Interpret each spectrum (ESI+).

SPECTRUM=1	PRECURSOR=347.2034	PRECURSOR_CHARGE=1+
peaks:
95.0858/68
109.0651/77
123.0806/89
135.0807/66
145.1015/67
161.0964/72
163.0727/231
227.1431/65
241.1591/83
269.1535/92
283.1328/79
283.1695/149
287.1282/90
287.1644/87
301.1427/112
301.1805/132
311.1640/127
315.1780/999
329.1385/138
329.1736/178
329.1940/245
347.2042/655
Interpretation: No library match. Tentative formulas, best first: C21H31O2S+ (score 0.72, explains 56%). If C21H31O2S+: peaks explained: 329.1940 C21H29OS+, 315.1780 C20H27OS+, 283.1695 C19H23O2+, 269.1535 C18H21O2+, 241.1591 C17H21O+, 227.1431 C16H19O+, 161.0964 C11H13O+, 145.1015 C11H13+, 135.0807 C9H11O+, 123.0806 C8H11O+, 109.0651 C7H9O+, 95.0858 C7H11+. Mass differences fit H2O to 329.1940, CH4O to 315.1780. RT = 873 s

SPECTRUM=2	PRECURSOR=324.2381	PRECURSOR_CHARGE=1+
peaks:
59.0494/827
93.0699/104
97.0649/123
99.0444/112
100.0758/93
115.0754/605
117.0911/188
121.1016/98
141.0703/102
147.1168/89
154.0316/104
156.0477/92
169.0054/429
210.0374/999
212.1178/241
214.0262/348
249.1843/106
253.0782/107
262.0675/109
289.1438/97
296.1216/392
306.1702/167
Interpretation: Composition C15H34NO6+; not identified further. A better scan would help confirm this. RT = 873 s

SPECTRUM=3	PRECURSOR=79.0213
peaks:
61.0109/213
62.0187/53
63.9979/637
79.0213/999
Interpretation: Dimethyl sulfoxide, C[S+](C)[O-]; C2H6OS, [M+H]+. No standard was run. RT = 873 s.
Ranked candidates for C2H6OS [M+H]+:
  90% Dimethyl sulfoxide, C[S+](C)[O-]
  10% not listed
Assigned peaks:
  61.0109 C2H5S+
  79.0213 precursor

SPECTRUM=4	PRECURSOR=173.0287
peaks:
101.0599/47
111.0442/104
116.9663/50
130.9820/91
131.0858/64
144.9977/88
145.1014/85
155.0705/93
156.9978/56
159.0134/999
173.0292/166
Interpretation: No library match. Formula: undetermined. Low-mass fragments fit 111.0442 C6H7O2+. RT = 874 s

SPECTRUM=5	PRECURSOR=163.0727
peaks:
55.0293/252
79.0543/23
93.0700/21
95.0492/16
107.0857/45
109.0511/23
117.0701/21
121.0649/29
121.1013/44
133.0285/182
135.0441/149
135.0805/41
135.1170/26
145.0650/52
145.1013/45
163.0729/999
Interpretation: Ion formula probably C8H12NaO2+. This ion alone may not settle the call. RT = 874 s

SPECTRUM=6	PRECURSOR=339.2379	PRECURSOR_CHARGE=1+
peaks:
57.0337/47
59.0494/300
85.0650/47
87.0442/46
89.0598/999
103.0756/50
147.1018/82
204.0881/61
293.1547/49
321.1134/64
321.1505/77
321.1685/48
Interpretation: C16H35O7+; most likely C16H34O7 as [M+H]+. No structure assigned. Class: Organooxygen compounds. RT = 875 s.
Assigned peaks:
  57.0337 C3H5O+
  59.0494 C3H7O+
  85.0650 C5H9O+
  87.0442 C4H7O2+
  89.0598 C4H9O2+
  103.0756 C5H11O2+
  147.1018 C7H15O3+

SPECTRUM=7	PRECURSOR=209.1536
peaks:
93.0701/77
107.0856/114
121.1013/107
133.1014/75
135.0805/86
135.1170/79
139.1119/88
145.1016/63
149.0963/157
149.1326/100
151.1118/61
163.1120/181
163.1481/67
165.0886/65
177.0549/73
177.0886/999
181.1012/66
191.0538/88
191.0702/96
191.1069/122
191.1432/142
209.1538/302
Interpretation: C13H21O2+; most likely C13H20O2 as [M+H]+. No structure assigned. RT = 877 s

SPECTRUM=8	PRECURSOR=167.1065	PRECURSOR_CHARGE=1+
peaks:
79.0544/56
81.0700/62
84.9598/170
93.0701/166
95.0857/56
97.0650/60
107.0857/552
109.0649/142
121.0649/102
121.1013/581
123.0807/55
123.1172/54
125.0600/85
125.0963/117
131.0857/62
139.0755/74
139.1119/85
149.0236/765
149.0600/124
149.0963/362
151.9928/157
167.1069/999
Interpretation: C10H15O2+; most likely C10H14O2 as [M+H]+. No structure assigned. RT = 880 s.
Assigned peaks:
  79.0544 C6H7+
  81.0700 C6H9+
  93.0701 C7H9+
  95.0857 C7H11+
  97.0650 C6H9O+
  107.0857 C8H11+
  109.0649 C7H9O+
  121.0649 C8H9O+
  121.1013 C9H13+
  123.0807 C8H11O+
  123.1172 C9H15+
  125.0600 C7H9O2+
  125.0963 C8H13O+
  131.0857 C10H11+
  139.0755 C8H11O2+
  139.1119 C9H15O+
  149.0963 C10H13O+
  167.1069 precursor

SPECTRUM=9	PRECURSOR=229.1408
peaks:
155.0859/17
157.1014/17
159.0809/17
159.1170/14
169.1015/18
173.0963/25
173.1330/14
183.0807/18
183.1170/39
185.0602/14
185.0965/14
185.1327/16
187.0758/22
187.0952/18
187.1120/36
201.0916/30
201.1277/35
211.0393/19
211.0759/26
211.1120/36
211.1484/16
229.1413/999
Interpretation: Composition C10H22NaO4+; not identified further. This ion alone may not settle the call. RT = 882 s

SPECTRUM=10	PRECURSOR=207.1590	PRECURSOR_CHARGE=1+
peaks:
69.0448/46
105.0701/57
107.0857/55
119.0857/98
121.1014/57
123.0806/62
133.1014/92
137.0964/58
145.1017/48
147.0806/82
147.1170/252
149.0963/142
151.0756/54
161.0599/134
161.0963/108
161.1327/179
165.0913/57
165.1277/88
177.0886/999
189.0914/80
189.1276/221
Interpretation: Composition C10H23O4+; not identified further. A better scan would help confirm this. Much of the strong signal is not assigned to this ion. RT = 883 s

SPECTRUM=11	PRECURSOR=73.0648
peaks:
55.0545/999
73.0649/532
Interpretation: C4H9O+; most likely C4H8O as [M+H]+. No structure assigned. Class: Organooxygen compounds. RT = 883 s.
Ranked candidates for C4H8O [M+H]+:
  47% Butanone, CCC(C)=O
  11% 2-methylpropanal, CC(C)C=O
  42% not listed
Assigned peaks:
  55.0545 C4H7+
  73.0649 precursor

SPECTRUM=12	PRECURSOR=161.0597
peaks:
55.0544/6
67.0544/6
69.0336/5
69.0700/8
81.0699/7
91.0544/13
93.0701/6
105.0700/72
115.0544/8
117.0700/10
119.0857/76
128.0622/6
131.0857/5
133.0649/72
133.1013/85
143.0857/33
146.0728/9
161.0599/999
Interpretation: Composition C10H9O2+; not identified further. RT = 883 s

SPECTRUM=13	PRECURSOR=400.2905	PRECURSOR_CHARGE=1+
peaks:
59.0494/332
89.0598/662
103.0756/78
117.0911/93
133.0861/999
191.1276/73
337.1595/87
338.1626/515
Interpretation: C18H42NO8+; most likely C18H38O8 as [M+NH4]+. No structure assigned. RT = 884 s.
Ranked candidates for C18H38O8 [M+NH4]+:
  6% CC(CO)OCC(C)OCC(C)OCC(C)OCCOCCOCCO (in silico)
  4% CCCCOCCOCCOCCOCCOCCOCCOCCO
  3% CC(O)COC(C)COC(C)COC(C)COCCOCCOCCO (in silico)
  87% not listed
Assigned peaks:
  59.0494 C3H7O+
  89.0598 C4H9O2+
  103.0756 C5H11O2+
  117.0911 C6H13O2+
  133.0861 C6H13O3+
  191.1276 C9H19O4+

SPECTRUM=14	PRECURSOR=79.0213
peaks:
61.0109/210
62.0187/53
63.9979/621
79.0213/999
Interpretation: Dimethyl sulfoxide, C[S+](C)[O-]; C2H6OS, [M+H]+. No standard was run. RT = 884 s.
Ranked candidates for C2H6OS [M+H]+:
  90% Dimethyl sulfoxide, C[S+](C)[O-]
  10% not listed
Assigned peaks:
  61.0109 C2H5S+
  79.0213 precursor

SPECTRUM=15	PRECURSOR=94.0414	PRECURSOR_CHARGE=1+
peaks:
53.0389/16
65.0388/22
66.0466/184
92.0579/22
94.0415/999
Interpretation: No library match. Formula: undetermined. Mass differences fit CO to 66.0466. Low-mass fragments fit 65.0388 C5H5+, 53.0389 C4H5+. RT = 886 s

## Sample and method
Acquired on: Q Exactive HF
Method: LC-HRMS Q Exactive HF, positive mode
Setting: river, Luxembourg monitoring
Extract: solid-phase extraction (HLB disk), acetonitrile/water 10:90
Material: river surface water
Data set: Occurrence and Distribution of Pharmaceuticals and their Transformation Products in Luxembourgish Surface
